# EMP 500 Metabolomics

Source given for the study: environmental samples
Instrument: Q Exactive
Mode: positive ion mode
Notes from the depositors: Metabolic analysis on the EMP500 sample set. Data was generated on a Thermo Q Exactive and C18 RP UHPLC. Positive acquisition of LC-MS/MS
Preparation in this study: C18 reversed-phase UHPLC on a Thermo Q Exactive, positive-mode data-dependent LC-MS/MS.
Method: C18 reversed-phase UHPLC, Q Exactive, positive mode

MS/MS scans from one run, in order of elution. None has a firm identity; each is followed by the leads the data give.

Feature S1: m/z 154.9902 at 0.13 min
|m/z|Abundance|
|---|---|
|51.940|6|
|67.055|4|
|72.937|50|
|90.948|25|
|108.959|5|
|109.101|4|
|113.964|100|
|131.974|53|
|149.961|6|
Likely inorganic or metal-containing ion. Estimated probability 0.80.

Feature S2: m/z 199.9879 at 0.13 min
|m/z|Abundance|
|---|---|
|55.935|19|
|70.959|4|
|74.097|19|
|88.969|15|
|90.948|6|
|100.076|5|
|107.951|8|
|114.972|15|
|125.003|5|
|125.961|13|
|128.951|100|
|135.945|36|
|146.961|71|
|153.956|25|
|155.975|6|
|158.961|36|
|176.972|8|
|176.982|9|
Likely inorganic or metal-containing ion. Estimated probability 0.80.

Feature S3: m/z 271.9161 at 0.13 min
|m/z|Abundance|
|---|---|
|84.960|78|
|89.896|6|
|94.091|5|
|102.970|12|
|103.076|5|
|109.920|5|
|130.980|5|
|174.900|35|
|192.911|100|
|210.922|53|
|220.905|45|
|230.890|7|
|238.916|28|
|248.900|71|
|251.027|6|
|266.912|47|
Likely inorganic or metal-containing ion. Estimated probability 0.80.

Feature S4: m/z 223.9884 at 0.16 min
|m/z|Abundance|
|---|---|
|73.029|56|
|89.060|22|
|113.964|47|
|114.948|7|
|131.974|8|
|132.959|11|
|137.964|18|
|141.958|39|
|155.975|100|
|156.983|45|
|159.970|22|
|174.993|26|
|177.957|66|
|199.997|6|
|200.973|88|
Likely inorganic or metal-containing ion. Estimated probability 0.80.

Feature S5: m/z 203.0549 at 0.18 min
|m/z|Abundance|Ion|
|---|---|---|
|55.055|7|C4H7+|
|60.045|8||
|69.034|29|C4H5O+|
|81.034|5|C5H5O+|
|83.049|62|C5H7O+|
|84.960|9||
|85.028|7|C4H5O2+|
|93.033|6|C6H5O+|
|111.044|100|C6H7O2+ (loss of C2H4O4)|
|130.967|5||
|139.983|8||
|158.984|4||
|161.945|8||
|162.006|5||
|203.053|10|precursor|
Likely formula C8H10O6 ([M+H]+, ion C8H11O6+). Estimated probability 0.76.

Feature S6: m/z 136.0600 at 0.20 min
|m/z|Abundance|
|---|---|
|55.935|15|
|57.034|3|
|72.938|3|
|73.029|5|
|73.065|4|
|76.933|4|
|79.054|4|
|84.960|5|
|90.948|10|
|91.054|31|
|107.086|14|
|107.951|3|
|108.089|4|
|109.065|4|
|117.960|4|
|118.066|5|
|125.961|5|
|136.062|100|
Tentative composition C4H10NO4+. This scan alone may not settle the call.

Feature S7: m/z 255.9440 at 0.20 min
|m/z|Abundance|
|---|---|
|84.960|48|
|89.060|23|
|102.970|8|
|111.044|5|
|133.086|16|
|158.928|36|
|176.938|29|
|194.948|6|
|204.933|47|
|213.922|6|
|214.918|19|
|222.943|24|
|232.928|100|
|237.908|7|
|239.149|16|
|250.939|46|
Likely inorganic or metal-containing ion. Estimated probability 0.80.

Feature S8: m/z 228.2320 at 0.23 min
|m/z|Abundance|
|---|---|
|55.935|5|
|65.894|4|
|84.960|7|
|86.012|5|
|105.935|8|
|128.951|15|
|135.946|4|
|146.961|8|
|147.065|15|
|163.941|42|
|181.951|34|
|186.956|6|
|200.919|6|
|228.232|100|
Likely inorganic or metal-containing ion. Estimated probability 0.80.

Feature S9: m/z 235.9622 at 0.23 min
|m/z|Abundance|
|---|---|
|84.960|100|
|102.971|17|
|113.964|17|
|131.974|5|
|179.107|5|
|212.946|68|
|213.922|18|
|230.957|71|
Likely inorganic or metal-containing ion. Estimated probability 0.80.

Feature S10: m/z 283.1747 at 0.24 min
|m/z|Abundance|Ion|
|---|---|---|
|73.029|8|C3H5O2+|
|73.949|4||
|89.060|100|C4H9O2+|
|133.086|52|C6H13O3+|
|177.112|8|C8H17O4+|
|239.150|19|C10H23O6+ (loss of C2H4O)|
[M+H]+ of C12H26O7; best candidate, uncertain: Hexaethylene glycol, OCCOCCOCCOCCOCCOCCO. Estimated probability 0.60.
Ranked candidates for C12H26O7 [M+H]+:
  Hexaethylene glycol, OCCOCCOCCOCCOCCOCCO (60%)
  none of these (40%)

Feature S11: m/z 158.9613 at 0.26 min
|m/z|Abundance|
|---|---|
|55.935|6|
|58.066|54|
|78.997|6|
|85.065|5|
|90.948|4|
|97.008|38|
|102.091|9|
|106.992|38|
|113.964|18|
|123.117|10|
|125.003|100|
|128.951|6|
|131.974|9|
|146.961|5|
Likely inorganic or metal-containing ion. This scan alone may not settle the call. Estimated probability 0.78.

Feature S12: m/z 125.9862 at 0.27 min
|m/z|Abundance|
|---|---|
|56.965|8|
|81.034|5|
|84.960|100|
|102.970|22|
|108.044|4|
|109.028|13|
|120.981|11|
Likely calcium adduct ion: CaC3H4NO2+. Estimated probability 0.65.

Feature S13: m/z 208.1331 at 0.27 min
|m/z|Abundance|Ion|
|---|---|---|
|58.066|9|C3H8N+|
|84.960|23||
|107.049|8|C7H7O+|
|122.020|10||
|143.997|8||
|149.060|100|C9H9O2+ (loss of C3H9N)|
|150.066|14||
|184.969|15||
|202.962|7||
|208.133|81|precursor|
Composition C12H18NO2+; not identified further. This scan alone may not settle the call. Estimated probability 0.98.

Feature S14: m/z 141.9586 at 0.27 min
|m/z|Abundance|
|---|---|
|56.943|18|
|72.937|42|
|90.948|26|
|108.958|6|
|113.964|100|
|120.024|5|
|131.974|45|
Likely inorganic or metal-containing ion. Estimated probability 0.80.

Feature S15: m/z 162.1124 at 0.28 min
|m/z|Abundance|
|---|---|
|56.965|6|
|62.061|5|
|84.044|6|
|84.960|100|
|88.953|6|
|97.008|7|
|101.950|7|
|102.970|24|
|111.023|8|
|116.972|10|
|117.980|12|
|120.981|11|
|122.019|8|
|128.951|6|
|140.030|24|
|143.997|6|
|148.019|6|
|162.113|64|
Composition C7H16NO3+; not identified further. This scan alone may not settle the call. Some main peaks are unassigned, so the spectrum may be mixed.

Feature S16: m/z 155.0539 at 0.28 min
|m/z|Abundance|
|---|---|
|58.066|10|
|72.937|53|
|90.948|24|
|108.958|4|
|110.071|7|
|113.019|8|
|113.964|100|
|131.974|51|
Likely inorganic or metal-containing ion. Estimated probability 0.80.

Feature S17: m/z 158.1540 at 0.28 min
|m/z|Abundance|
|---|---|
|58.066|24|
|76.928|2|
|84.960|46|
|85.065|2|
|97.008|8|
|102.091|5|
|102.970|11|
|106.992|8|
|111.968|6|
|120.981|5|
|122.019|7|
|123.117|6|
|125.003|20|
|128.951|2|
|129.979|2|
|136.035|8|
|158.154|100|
Tentative composition C9H20NO+.

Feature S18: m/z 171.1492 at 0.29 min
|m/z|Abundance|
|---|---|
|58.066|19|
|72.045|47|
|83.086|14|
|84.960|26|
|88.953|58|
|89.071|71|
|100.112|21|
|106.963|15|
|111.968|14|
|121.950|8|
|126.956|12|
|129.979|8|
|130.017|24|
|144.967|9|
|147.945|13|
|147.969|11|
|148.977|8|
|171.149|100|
Tentative composition C9H19N2O+.

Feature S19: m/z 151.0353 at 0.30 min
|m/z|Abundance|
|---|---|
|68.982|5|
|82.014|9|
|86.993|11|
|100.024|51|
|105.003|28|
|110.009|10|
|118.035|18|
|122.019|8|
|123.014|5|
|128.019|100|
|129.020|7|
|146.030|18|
Likely magnesium adduct ion: MgC5H7N2O2+. Estimated probability 0.79.

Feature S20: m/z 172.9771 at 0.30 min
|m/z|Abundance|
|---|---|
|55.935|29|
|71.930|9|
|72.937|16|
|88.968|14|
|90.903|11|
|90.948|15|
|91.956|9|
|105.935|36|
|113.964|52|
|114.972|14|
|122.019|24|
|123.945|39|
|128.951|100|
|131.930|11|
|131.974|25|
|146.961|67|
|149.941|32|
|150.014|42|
Likely inorganic or metal-containing ion. Estimated probability 0.80.

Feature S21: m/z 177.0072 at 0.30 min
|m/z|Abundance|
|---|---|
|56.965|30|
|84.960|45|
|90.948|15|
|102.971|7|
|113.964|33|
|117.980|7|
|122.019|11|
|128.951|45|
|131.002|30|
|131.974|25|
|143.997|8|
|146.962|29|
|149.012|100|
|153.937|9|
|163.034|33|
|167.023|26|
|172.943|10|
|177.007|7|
Likely calcium adduct ion: CaC4H9O5+. Estimated probability 0.85.

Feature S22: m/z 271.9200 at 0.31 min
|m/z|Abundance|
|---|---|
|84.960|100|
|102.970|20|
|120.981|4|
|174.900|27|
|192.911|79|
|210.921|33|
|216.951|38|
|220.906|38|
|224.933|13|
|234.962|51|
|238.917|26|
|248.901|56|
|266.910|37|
Likely inorganic or metal-containing ion. Estimated probability 0.80.

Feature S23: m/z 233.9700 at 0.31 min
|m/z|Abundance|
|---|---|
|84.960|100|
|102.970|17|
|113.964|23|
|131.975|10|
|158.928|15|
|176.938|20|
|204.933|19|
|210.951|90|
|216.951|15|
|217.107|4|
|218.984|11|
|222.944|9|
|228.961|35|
Likely inorganic or metal-containing ion. Estimated probability 0.80.

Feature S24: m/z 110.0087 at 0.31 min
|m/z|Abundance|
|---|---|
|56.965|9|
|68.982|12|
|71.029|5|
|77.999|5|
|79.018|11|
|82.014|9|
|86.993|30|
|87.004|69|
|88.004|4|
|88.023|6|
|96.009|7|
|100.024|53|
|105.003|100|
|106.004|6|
Likely magnesium adduct ion: MgC3H4NO2+. Estimated probability 0.88.

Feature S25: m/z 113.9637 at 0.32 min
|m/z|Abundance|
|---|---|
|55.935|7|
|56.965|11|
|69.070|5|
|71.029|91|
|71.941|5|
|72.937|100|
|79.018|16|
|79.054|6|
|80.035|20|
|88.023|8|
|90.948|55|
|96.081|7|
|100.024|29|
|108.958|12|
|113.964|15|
Likely iron adduct ion: FeC2H4NO+. This scan alone may not settle the call. Estimated probability 0.95.
